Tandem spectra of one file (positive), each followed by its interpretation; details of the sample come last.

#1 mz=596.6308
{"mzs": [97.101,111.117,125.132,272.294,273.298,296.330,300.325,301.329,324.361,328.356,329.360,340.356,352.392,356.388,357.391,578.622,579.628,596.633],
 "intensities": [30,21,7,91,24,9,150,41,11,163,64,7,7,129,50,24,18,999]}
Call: Tentative composition C39H82NO2+. tR 3847 s.
Peak assignments: 596.633 precursor; 578.622 C39H80NO+ (H2O lost); 356.388 C23H50NO+; 352.392 C24H50N+; 340.356 C22H46NO+; 328.356 C21H46NO+; 324.361 C22H46N+; 300.325 C19H42NO+; 296.330 C20H42N+; 272.294 C17H38NO+; 125.132 C9H17+; 111.117 C8H15+; 97.101 C7H13+

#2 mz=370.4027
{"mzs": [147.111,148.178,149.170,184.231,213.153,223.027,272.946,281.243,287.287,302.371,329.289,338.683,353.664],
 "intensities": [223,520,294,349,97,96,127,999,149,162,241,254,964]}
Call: The ion is C24H52NO+. A better scan would help confirm this. Much of the strong signal is not assigned to this ion. tR 3850 s.

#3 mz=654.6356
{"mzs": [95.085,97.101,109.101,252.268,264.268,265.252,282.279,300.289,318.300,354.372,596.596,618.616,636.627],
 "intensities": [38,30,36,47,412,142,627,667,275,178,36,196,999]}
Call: Probably Cer 41:0;O3, C41H83NO4, as [M+H]+. tR 3851 s.
Peak assignments: 636.627 C41H82NO3+ (H2O lost); 618.616 C41H80NO2+ (2 H2O lost); 354.372 C23H48NO+; 318.300 C18H40NO3+; 300.289 C18H38NO2+; 282.279 C18H36NO+; 265.252 C18H33O+; 264.268 C18H34N+; 252.268 C17H34N+

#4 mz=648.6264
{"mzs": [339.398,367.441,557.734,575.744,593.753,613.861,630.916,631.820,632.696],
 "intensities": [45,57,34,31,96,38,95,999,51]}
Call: Tentative composition C42H82NO3+. A better scan would help confirm this. tR 3854 s.

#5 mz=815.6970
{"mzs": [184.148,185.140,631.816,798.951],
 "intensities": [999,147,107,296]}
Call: Tentative composition C47H96N2O6P+. Much of the strong signal is not assigned to this ion. tR 3858 s.

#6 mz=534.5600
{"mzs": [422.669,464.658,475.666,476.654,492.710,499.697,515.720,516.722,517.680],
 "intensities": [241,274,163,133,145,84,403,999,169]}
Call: The ion is C36H72NO+. A better scan would help confirm this. tR 3859 s.

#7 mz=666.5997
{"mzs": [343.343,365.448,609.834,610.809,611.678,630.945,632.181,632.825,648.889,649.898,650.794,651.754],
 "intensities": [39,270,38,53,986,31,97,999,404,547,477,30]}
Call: The ion is C41H80NO5+. A better scan would help confirm this. Much of the strong signal is not assigned to this ion. tR 3861 s.

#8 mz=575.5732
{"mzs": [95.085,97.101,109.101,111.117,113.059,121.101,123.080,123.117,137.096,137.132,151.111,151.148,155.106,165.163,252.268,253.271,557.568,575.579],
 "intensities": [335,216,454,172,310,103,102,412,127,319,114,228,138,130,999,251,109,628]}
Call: Tentative composition C39H75O2+. tR 3863 s.
Peak assignments: 575.579 precursor; 557.568 C39H73O+ (H2O lost); 165.163 C12H21+; 155.106 C9H15O2+; 151.148 C11H19+; 151.111 C10H15O+; 137.132 C10H17+; 137.096 C9H13O+; 123.117 C9H15+; 123.080 C8H11O+; 121.101 C9H13+; 113.059 C6H9O2+; 111.117 C8H15+; 109.101 C8H13+; 97.101 C7H13+; 95.085 C7H11+

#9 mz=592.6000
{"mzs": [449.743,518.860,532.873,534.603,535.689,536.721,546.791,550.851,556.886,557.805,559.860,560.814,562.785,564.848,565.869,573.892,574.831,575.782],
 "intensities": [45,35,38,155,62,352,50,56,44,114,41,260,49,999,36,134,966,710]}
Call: The ion is C39H78NO2+. A better scan would help confirm this. tR 3864 s.

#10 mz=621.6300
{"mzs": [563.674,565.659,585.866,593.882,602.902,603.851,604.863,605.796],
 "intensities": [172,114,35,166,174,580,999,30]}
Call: Likely inorganic or metal-containing ion. tR 3871 s.

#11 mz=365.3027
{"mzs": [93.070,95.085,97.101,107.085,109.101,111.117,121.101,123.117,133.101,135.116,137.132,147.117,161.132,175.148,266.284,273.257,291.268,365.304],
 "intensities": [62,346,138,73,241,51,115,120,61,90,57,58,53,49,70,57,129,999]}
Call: Tentatively the lipid MG 20:2 (C23H42O4, [M+H-H2O]+). tR 3871 s.
Peak assignments: 365.304 precursor; 291.268 C20H35O+ (C3H6O2 lost); 273.257 C20H33+ (C3H8O3 lost); 175.148 C13H19+; 161.132 C12H17+; 147.117 C11H15+; 137.132 C10H17+; 135.116 C10H15+; 133.101 C10H13+; 123.117 C9H15+; 121.101 C9H13+; 111.117 C8H15+; 109.101 C8H13+; 107.085 C8H11+; 97.101 C7H13+; 95.085 C7H11+; 93.070 C7H9+

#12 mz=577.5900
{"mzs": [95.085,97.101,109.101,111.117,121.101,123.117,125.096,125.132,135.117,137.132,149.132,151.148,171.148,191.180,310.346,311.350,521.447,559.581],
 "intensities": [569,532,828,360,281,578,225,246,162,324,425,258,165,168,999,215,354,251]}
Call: Likely formula C39H76O2 ([M+H]+, ion C39H77O2+). tR 3873 s.
Peak assignments: 559.581 C39H75O+ (H2O lost); 191.180 C14H23+; 151.148 C11H19+; 149.132 C11H17+; 137.132 C10H17+; 135.117 C10H15+; 125.132 C9H17+; 125.096 C8H13O+; 123.117 C9H15+; 121.101 C9H13+; 111.117 C8H15+; 109.101 C8H13+; 97.101 C7H13+; 95.085 C7H11+

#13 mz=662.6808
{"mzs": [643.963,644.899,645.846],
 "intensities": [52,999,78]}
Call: Likely inorganic or metal-containing ion. A better scan would help confirm this. tR 3874 s.

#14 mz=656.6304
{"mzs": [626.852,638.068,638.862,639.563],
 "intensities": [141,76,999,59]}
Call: Likely inorganic or metal-containing ion. tR 3877 s.

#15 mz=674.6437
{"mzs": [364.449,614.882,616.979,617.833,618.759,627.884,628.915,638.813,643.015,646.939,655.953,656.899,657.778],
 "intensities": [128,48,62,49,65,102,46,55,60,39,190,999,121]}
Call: Tentative composition C44H84NO3+. A better scan would help confirm this. tR 3879 s.

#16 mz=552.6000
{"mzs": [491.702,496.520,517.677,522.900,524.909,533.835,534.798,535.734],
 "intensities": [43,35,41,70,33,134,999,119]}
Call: Likely inorganic or metal-containing ion. A better scan would help confirm this. tR 3880 s.

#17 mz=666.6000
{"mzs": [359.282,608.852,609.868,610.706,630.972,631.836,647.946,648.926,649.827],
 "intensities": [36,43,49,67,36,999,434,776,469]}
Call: The ion is C41H80NO5+. A better scan would help confirm this. tR 3883 s.

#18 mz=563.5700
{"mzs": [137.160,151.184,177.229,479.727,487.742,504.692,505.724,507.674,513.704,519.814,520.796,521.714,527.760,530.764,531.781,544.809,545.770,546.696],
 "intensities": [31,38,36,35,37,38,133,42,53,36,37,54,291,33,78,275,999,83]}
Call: The ion is C38H75O2+. A better scan would help confirm this. tR 3886 s.

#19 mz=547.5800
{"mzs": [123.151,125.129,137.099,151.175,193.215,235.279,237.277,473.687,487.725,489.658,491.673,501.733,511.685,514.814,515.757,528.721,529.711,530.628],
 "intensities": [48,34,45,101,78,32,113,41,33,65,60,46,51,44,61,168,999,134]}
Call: Tentative composition C38H75O+. A better scan would help confirm this. tR 3887 s.

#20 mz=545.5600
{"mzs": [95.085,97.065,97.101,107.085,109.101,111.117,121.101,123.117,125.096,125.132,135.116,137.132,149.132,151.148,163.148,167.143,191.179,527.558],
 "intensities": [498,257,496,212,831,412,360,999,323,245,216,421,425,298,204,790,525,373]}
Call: Tentative composition C38H73O+. This ion alone may not settle the call. tR 3888 s.
Peak assignments: 191.179 C14H23+; 167.143 C11H19O+; 163.148 C12H19+; 151.148 C11H19+; 149.132 C11H17+; 137.132 C10H17+; 135.116 C10H15+; 125.132 C9H17+; 125.096 C8H13O+; 123.117 C9H15+; 121.101 C9H13+; 111.117 C8H15+; 109.101 C8H13+; 107.085 C8H11+; 97.101 C7H13+; 97.065 C6H9O+; 95.085 C7H11+

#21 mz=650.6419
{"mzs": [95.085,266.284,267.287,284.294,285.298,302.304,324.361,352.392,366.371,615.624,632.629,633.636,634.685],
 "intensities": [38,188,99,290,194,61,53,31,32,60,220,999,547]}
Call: Tentatively the lipid Cer 42:1;O2 (C42H83NO3, [M+H]+). tR 3889 s.
Peak assignments: 632.629 C42H82NO2+ (H2O lost); 324.361 C22H46N+; 302.304 C18H40NO2+; 284.294 C18H38NO+; 266.284 C18H36N+

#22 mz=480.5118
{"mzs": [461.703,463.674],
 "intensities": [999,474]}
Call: Tentative composition C32H66NO+. A better scan would help confirm this. tR 3890 s.

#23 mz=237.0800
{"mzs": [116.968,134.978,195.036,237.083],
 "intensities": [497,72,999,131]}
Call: Probably not a sample metabolite as such: calcium adduct ion, CaC8H21O3S+. tR 3890 s.

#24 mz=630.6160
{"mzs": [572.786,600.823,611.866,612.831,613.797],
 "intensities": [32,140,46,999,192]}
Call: The ion is C42H80NO2+. A better scan would help confirm this. Much of the strong signal is not assigned to this ion. tR 3891 s.

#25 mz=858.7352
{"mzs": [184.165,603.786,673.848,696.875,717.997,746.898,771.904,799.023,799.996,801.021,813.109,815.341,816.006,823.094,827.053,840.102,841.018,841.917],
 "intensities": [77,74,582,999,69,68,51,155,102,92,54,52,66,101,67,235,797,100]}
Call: Tentative composition C50H100NO9+. Much of the strong signal is not assigned to this ion. tR 3891 s.

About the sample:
Organism or sample type: Homo sapiens
MS platform: LTQ Orbitrap Velos
Preparation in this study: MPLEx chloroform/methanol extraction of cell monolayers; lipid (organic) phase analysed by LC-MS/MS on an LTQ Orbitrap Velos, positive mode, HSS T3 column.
This injection: method: lipidomics LC-MS/MS positive mode, HSS T3 column, LTQ Orbitrap Velos; time: 24 h; material: primary human airway epithelial cells; treatment: icMERS-CoV infection
Study: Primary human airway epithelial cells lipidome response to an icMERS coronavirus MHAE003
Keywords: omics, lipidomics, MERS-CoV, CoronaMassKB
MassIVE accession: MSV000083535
